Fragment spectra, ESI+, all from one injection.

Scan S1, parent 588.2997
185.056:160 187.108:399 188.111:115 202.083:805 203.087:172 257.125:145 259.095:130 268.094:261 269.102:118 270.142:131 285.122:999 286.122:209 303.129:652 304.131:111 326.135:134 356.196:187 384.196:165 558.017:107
Ion C24H42N7O10+, likely [M+H]+ of C24H41N7O10; structure open. A better scan would help confirm this. Retention time: 2.1 min.
Peak assignments: 187.108 C8H15N2O3+; 257.125 C10H17N4O4+; 268.094 C12H10N7O+; 270.142 C7H20N5O6+; 286.122 C20H16NO+; 326.135 C14H20N3O6+; 356.196 C17H28N2O6+•

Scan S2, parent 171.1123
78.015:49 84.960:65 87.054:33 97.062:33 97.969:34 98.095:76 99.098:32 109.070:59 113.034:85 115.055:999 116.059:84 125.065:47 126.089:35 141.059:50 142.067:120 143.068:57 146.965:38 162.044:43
Best ion formula, uncertain: C8H15N2O2+. Some main peaks are unassigned, so the spectrum may be mixed. Retention time: 2.1 min.

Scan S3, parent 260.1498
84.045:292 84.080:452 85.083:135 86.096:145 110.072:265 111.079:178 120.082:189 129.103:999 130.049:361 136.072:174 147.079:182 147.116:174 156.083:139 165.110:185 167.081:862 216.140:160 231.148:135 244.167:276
Best ion formula, uncertain: C12H22NO5+. This spectrum alone may not be enough to confirm it. Some main peaks are unassigned, so the spectrum may be mixed. Retention time: 2.1 min.

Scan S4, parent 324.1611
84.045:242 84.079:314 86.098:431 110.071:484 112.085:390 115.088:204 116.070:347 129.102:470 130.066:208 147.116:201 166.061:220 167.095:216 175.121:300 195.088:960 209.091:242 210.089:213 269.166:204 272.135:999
Best ion formula, uncertain: C20H22NO3+. A better scan would help confirm this. Some main peaks are unassigned, so the spectrum may be mixed. Retention time: 2.2 min.

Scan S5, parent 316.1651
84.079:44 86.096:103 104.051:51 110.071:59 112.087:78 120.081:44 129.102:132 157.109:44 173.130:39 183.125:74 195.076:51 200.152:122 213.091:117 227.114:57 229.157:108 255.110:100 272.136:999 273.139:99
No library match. No formula scored well. Small ions: 110.071 C5H8N3+, 86.096 C5H12N+. Retention time: 2.4 min.

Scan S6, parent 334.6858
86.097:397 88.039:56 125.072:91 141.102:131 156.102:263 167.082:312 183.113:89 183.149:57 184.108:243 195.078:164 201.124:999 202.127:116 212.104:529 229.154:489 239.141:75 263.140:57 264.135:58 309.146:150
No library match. No formula scored well. Small ions: 125.072 C6H9N2O+, 88.039 C3H6NO2+, 86.097 C5H12N+. Retention time: 2.6 min.

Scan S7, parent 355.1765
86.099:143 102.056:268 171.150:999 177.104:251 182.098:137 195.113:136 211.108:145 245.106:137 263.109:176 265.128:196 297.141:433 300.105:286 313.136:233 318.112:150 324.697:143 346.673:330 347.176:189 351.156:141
Best ion formula, uncertain: C19H23N4O3+. A better scan would help confirm this. Retention time: 2.9 min.

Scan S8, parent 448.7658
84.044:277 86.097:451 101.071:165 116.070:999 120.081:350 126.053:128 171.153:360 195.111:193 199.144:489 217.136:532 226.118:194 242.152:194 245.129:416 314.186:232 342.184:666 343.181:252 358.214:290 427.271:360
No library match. No formula scored well. Small ions: 120.081 C8H10N+, 116.070 C5H10NO2+, 101.071 C4H9N2O+, 86.097 C5H12N+, 84.044 C4H6NO+. Retention time: 3.0 min.

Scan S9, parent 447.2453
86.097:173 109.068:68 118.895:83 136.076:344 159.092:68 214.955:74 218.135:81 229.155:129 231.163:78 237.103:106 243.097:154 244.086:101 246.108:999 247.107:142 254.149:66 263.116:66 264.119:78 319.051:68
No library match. No formula scored well. Small ions: 136.076 C8H10NO+, 86.097 C5H12N+. Retention time: 3.2 min.

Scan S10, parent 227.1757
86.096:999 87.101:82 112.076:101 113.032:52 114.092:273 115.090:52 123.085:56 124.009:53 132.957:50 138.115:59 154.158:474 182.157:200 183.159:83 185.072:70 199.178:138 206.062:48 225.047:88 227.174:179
Composition C12H23N2O2+; not identified further. Class: Carboxylic acids and derivatives. A better scan would help confirm this. Retention time: 3.2 min.
Peak assignments: 86.096 C5H12N+ (C7H11NO2 lost); 112.076 C6H10NO+ (C6H13NO lost); 114.092 C6H12NO+ (C6H11NO lost); 227.174 C12H23N2O2+ (precursor)
Structure candidates, most likely first: 0.25 Leucylleucine, CC(C)CC(N)C(=O)NC(CC(C)C)C(=O)O as [M+H-H2O]+; 0.16 Cyclo(L-leucyl-leucyl), CC(C)CC1NC(=O)C(CC(C)C)NC1=O as [M+H]+; 0.05 Cyclo-(Leu-Ile), CCC(C)C1N=C(O)C(CC(C)C)N=C1O as [M+H]+; 0.54 not listed

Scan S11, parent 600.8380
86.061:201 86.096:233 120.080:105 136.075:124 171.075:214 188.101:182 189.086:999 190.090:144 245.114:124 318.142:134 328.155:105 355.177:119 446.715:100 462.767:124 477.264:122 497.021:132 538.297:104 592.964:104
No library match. No formula scored well. Small ions: 86.096 C5H12N+, 86.061 C4H8NO+. Retention time: 3.3 min.

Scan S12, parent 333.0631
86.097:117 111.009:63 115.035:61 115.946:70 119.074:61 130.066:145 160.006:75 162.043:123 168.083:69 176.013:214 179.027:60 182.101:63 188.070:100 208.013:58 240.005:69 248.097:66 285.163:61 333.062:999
Likely Sulfadimethoxine, COc1cc(NS(=O)(=O)c2ccc(N)cc2)nc(OC)n1 or a close isomer (C12H14N4O4S, [M+Na]+). Another ion of the same compound would help confirm this. Retention time: 3.4 min.
Peak assignments: 119.074 C8H9N+•; 160.006 C5H6NO3S+ (C7H8N3NaO lost); 162.043 C8H6N2O2+•; 168.083 C9H14NS+ (C3N3NaO4 lost); 179.027 C8H7N2OS+ (C4H7N2NaO3 lost); 240.005 C6H7N3NaO4S+ (C6H7N lost); 333.062 C12H14N4NaO4S+ (precursor)

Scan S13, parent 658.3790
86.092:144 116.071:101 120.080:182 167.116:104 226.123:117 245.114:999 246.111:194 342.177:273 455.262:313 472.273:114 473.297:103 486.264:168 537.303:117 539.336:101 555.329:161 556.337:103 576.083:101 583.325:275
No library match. No formula scored well. Small ions: 120.080 C8H10N+, 116.071 C5H10NO2+. Retention time: 3.6 min.

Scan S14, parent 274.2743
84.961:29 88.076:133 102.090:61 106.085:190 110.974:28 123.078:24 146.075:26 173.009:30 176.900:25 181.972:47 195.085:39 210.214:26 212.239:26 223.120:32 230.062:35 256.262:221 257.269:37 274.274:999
Composition C16H36NO2+; not identified further. Retention time: 4.4 min.

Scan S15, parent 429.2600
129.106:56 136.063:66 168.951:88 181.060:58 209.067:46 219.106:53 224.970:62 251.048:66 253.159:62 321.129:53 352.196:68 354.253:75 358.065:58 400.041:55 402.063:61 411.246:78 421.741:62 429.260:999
Composition C24H38NaO5+; not identified further. A better scan would help confirm this. Retention time: 4.4 min.

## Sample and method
Source: Fusobacterium ulcerans
Mass spectrometer: maXis
Study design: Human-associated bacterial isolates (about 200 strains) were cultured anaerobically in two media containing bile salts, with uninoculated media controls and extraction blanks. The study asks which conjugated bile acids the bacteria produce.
Material: bacterial culture
Method: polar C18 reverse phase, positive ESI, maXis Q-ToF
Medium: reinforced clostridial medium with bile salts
Strain: Fusobacterium ulcerans, 12_1B
Time: 72 h anaerobic incubation
Extract: methanol
Data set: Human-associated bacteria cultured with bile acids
